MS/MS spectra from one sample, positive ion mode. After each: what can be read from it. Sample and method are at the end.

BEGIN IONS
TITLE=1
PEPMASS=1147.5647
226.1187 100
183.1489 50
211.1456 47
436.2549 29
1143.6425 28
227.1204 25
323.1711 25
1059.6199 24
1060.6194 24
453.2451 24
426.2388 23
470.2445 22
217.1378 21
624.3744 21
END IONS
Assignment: No annotation. RT 300 s.

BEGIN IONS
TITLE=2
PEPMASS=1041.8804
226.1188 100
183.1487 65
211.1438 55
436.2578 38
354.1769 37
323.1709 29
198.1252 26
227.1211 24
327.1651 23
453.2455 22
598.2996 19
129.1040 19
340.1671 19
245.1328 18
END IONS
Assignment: Not annotated. RT 302 s.

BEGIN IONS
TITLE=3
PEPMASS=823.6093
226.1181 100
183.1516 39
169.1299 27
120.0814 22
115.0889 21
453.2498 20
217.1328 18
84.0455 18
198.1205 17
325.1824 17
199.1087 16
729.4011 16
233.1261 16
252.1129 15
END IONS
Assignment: Fragments with one fitting formula: 120.0814 C8H10N+. RT 302 s.

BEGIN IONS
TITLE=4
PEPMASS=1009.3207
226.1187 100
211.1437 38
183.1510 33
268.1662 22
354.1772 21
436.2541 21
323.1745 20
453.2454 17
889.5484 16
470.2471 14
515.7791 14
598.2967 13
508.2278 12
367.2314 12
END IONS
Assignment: No confident match or formula. RT 311 s.

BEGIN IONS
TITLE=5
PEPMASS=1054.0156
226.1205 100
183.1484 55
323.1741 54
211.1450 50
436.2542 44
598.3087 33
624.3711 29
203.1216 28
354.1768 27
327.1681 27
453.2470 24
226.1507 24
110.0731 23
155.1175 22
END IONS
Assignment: Unknown. RT 313 s.

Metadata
Organism or sample type: Homo sapiens
Instrument: maXis
This injection: clinical group: healthy; material: breast milk; method: positive ESI, C18 RP-UPLC, maXis Impact, 10 uL injection; extract: methanol-water (4:1)
